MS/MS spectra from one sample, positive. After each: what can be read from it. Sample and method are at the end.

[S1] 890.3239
126.0549 | 6 "C6H8NO2+"
138.0545 | 15 "C7H8NO2+"
141.0180 | 7 "C6H5O4+"
168.0667 | 20 "C8H10NO3+"
186.0770 | 19 "C8H12NO4+"
204.0867 | 11 "C8H14NO5+"
205.0693 | 7
214.0682 | 21
222.0984 | 10 "C8H16NO6+"
223.1042 | 7
233.0859 | 6
246.0969 | 8 "C10H16NO6+"
277.0331 | 7
344.0964 | 15
362.1088 | 100 "C14H20NO10+"
362.1902 | 10
363.1152 | 37
364.1170 | 7
380.1190 | 20
381.1229 | 9
398.1345 | 6 "C20H20N3O6+"
410.9700 | 7
653.8433 | 6
741.2115 | 7 "C29H41O22+ (loss of C5H15N3O2)"
742.2009 | 4
Interpretation: Tentative composition C34H56N3O24+. Estimated probability 0.58. Elutes at 26 s.

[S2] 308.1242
77.0037 | 5
93.0467 | 3
97.0287 | 7 "C5H5O2+"
100.0792 | 5
106.0623 | 4
110.0343 | 7 "C4H4N3O+ (loss of C10H14O4)"
110.0721 | 3
112.0519 | 5
119.0335 | 7 "C4H7O4+ (loss of C10H11N3O)"
121.0630 | 11
124.0554 | 6
130.1076 | 5
132.0832 | 5
135.0301 | 22 "C4H7O5+ (loss of C10H11N3)"
135.1160 | 5 "C10H15+ (loss of C4H3N3O5)"
136.0626 | 22
137.0685 | 4
142.9985 | 5 "C5H3O5+ (loss of C9H15N3)"
146.0646 | 4
149.0581 | 35
150.0670 | 58 "C7H8N3O+ (loss of C7H10O4)"
151.0719 | 6
152.0575 | 18
163.0822 | 5
164.0804 | 5
170.0539 | 4
173.1082 | 5 "C11H13N2+ (loss of C3H5NO5)"
178.0680 | 5
192.0774 | 100 "C9H10N3O2+ (loss of C5H8O3)"
193.0806 | 16
Interpretation: C14H18N3O5+; most likely C14H17N3O5 as [M+H]+. No structure assigned. A better scan would help confirm this. Estimated probability 0.84. Elutes at 54 s.
Candidates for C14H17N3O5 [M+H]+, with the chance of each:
  CC(=O)Cc1cnc2ccn(C3CC(O)C(CO)O3)c(=O)n12: 39%
  something else: 61%

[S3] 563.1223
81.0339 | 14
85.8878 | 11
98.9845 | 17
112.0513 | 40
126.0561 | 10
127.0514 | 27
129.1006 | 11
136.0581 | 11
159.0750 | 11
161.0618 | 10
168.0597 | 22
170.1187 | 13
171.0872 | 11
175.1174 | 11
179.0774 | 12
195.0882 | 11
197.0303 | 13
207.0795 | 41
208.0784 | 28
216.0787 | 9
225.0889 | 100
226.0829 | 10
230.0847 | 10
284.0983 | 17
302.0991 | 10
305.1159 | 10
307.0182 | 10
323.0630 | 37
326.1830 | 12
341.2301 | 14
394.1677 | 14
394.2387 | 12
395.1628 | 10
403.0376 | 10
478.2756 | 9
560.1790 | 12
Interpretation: Low-mass fragments fit 170.1187 C9H16NO2+, 126.0561 C6H8NO2+. No formula scored well. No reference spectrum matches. Elutes at 167 s.

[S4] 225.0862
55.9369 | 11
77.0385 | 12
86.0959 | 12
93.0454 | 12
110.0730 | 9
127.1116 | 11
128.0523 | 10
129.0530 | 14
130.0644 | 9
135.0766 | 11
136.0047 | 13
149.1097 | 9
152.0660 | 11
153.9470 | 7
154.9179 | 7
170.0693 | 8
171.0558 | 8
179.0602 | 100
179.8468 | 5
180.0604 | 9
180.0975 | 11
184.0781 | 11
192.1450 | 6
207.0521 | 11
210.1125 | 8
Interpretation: Low-mass fragments fit 77.0385 C6H5+. No formula scored well. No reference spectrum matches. Elutes at 168 s.

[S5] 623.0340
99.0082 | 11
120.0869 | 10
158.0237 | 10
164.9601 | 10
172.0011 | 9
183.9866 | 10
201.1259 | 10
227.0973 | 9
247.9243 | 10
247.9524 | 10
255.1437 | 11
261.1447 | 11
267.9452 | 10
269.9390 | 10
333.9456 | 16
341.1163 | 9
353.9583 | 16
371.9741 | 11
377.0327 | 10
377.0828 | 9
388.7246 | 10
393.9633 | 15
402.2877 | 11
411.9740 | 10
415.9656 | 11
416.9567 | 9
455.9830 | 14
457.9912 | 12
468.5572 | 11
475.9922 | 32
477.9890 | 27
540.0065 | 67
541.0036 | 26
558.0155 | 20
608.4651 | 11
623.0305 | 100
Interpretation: Low-mass fragments fit 99.0082 C4H3O3+. No formula scored well. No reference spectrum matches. Elutes at 276 s.

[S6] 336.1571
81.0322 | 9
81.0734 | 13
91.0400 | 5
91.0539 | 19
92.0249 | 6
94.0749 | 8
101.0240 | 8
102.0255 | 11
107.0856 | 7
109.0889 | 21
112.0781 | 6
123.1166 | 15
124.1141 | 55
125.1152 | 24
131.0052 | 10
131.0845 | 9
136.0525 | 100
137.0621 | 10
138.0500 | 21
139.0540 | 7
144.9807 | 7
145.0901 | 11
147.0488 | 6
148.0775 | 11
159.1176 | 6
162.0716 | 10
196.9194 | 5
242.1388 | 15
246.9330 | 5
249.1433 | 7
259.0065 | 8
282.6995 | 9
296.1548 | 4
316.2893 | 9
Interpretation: Low-mass fragments fit 159.1176 C12H15+, 123.1166 C9H15+, 107.0856 C8H11+. No formula scored well. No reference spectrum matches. Elutes at 354 s.

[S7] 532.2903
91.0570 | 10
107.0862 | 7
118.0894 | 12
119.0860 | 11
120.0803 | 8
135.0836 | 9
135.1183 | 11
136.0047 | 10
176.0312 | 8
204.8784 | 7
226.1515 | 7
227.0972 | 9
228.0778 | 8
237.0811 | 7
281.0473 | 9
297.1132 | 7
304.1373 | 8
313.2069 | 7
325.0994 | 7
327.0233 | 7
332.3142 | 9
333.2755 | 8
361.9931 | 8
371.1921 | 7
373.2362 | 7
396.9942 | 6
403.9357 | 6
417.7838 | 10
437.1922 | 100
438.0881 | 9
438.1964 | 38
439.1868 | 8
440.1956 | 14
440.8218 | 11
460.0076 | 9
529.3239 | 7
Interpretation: Low-mass fragments fit 119.0860 C9H11+, 107.0862 C8H11+. No formula scored well. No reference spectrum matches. Elutes at 370 s.

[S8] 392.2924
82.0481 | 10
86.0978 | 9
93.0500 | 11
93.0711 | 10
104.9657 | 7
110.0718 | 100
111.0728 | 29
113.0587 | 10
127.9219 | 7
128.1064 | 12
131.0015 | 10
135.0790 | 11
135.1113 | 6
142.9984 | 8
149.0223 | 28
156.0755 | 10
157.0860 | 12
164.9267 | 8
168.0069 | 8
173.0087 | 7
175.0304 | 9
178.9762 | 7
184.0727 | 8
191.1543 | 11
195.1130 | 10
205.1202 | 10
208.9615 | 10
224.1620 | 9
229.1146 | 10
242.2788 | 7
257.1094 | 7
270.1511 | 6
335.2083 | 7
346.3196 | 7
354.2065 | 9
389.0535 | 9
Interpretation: Low-mass fragments fit 142.9984 C5H3O5+, 93.0711 C7H9+, 86.0978 C5H12N+. No formula scored well. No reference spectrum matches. Elutes at 370 s.

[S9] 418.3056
93.0499 | 14
106.0334 | 10
110.0725 | 100
111.0532 | 15
111.0742 | 10
120.0917 | 19
121.0361 | 9
124.1061 | 11
133.0649 | 9 "C9H9O+"
136.0486 | 13
144.0651 | 11 "C6H10NO3+"
156.0781 | 53
158.1059 | 8
158.8942 | 5
164.9291 | 14
184.0782 | 13
184.1346 | 14 "C10H18NO2+"
187.1001 | 10
202.0992 | 8
214.9431 | 8
231.2133 | 10
240.9561 | 6
259.0764 | 13
263.2364 | 9 "C18H31O+ (loss of C6H9N3O2)"
296.2397 | 7 "C21H30N+ (loss of C3H10N2O3)"
303.0251 | 7
320.2891 | 10
358.1528 | 7
358.2130 | 10
359.2144 | 11
370.2424 | 7
371.2299 | 9
410.1635 | 10
Interpretation: C24H40N3O3+; most likely C24H39N3O3 as [M+H]+. No structure assigned. Estimated probability 0.83. Elutes at 380 s.

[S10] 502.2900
65.0526 | 10
97.0951 | 13
104.1143 | 10
108.0885 | 15
120.9643 | 9
123.0789 | 14 "C6H12NaO+"
124.1153 | 13
138.0900 | 11 "C6H13NNaO+"
142.1204 | 16
190.8662 | 13
192.9618 | 13
195.0009 | 11
222.7628 | 20
229.1391 | 11
272.8406 | 13
294.1401 | 13
335.1111 | 11
339.2892 | 20
339.3382 | 18
340.2873 | 25
347.1864 | 9
358.2252 | 16
367.3346 | 9
374.9246 | 9
379.2880 | 13
393.1938 | 11
419.2484 | 13
441.2383 | 34 "C21H39NaO6P+ (loss of C2H7NO)"
442.2514 | 9
443.1292 | 11
459.2476 | 100 "C21H41NaO7P+ (loss of C2H5N)"
459.3250 | 10
460.2552 | 18
461.2630 | 11
499.3070 | 11
500.3483 | 9
Interpretation: Tentatively the lipid LPE 18:1 (C23H46NO7P, [M+Na]+). Estimated probability 0.58. Elutes at 412 s.

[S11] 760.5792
86.0996 | 9
95.0103 | 10
155.0861 | 11 "C12H11+"
170.0692 | 11
184.0729 | 100 "C5H15NO4P+"
234.1882 | 12
264.1953 | 11 "C16H26NO2+"
274.9389 | 10
279.2338 | 10 "C18H31O2+"
301.2079 | 9
329.1330 | 9
332.1946 | 8
341.3030 | 7 "C21H41O3+"
352.2524 | 10
391.1302 | 9
407.1820 | 8
439.3744 | 8
444.2462 | 9
452.2425 | 9 "C20H39NO8P+"
463.2318 | 8
465.1934 | 9
469.1849 | 10
485.2559 | 7
490.6700 | 12
522.3630 | 9
545.0801 | 10
547.3333 | 9
562.3398 | 7
573.4767 | 12
588.9460 | 8
595.3407 | 10
626.9958 | 7
704.3873 | 8
731.3302 | 9
757.4871 | 7
760.5877 | 8 "C42H83NO8P+ (precursor)"
Interpretation: Tentatively the lipid PC 34:1 (C42H82NO8P, [M+H]+). A better scan would help confirm this. Estimated probability 0.65. Elutes at 415 s.

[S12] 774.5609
87.0448 | 12 "C4H7O2+"
95.0879 | 12
100.0771 | 8 "C5H10NO+"
125.0003 | 8 "C2H6O4P+"
179.1810 | 11 "C13H23+"
184.0729 | 100 "C5H15NO4P+"
185.0792 | 17
210.1846 | 14 "C13H24NO+"
228.1918 | 11
255.2228 | 7
264.2650 | 10
265.2650 | 8
267.2640 | 8
301.2149 | 11 "C20H29O2+"
328.3170 | 10
375.0355 | 8
377.1944 | 9
387.2832 | 13
389.2848 | 7
443.3670 | 7 "C26H52O3P+"
459.4832 | 7
541.0317 | 9
562.5145 | 8
574.5513 | 9
588.4157 | 9
617.5054 | 10 "C39H70O3P+ (loss of C3H11NO6)"
629.5372 | 8
631.5626 | 10
632.5733 | 14
633.5868 | 13 "C41H77O4+ (loss of CH4NO5P)"
635.5916 | 8
675.6235 | 13
762.5072 | 8
772.4693 | 8
772.5488 | 9
774.5677 | 10 "C42H81NO9P+ (precursor)"
Interpretation: Tentative composition C42H81NO9P+. Estimated probability 0.58. Elutes at 532 s.

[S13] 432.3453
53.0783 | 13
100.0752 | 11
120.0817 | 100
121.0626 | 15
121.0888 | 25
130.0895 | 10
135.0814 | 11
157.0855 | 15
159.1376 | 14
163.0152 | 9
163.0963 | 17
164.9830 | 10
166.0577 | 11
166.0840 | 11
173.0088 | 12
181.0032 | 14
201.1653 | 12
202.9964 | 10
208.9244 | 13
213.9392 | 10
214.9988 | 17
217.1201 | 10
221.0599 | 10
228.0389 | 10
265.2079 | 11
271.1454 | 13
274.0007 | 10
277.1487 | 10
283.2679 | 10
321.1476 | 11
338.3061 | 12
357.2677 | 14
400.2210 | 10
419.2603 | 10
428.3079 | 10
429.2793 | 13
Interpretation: Composition C27H46NO3+; not identified further. A better scan would help confirm this. Elutes at 567 s.

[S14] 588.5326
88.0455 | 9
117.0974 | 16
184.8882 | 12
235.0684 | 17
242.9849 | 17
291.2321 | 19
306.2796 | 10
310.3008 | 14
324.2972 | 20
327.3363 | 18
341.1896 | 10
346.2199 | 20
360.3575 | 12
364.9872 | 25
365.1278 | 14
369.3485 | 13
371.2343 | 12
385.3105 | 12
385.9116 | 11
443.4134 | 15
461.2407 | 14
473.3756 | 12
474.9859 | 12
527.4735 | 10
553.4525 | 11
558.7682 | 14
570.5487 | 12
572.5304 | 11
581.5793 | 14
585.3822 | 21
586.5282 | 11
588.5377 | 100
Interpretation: Composition C36H71NNaO3+; not identified further. Another ion of the same compound would help confirm this. Much of the strong signal is not assigned to this ion. Elutes at 665 s.

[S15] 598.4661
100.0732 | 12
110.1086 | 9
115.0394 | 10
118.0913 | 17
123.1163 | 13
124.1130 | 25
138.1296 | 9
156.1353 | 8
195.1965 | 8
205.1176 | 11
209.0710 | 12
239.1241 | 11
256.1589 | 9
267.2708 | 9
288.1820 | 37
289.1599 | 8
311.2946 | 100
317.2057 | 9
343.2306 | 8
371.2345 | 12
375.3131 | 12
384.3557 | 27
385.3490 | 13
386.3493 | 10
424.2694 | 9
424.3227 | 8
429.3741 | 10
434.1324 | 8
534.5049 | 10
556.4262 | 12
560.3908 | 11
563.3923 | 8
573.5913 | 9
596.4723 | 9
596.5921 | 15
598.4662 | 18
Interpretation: Low-mass fragments fit 124.1130 C8H14N+, 115.0394 C5H7O3+. No formula scored well. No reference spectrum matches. Elutes at 709 s.

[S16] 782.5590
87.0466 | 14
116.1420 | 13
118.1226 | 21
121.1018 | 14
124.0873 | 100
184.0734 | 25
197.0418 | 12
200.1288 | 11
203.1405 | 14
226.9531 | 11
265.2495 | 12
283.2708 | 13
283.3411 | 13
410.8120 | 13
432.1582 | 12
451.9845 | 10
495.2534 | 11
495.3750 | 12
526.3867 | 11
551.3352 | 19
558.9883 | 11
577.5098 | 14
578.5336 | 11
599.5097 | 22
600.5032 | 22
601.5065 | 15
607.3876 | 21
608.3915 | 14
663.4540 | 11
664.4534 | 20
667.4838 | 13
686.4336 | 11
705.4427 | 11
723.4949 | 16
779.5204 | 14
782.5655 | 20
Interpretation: Low-mass fragments fit 121.1018 C9H13+, 118.1226 C6H16NO+. No formula scored well. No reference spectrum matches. Elutes at 781 s.

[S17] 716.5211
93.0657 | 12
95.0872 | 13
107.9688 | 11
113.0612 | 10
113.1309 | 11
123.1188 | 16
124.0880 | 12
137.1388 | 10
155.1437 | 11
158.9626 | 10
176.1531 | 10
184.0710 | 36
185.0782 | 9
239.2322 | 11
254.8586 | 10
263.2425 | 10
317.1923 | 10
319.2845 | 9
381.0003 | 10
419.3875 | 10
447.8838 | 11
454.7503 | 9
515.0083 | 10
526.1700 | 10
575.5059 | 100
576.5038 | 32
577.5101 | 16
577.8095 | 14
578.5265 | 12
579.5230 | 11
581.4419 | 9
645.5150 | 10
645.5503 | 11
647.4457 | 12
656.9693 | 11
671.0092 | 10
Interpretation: Composition C39H75NO8P+; not identified further. Elutes at 790 s.

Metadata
Organism listed for the study: Homo sapiens
Instrument: maXis
Preparation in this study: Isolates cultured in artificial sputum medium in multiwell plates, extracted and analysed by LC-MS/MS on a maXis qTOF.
Medium: artificial sputum medium
Material: culture
Project: CF Strains ASM Media
Keywords: Cystic Fibrosis, isolates, pathogen
Accession: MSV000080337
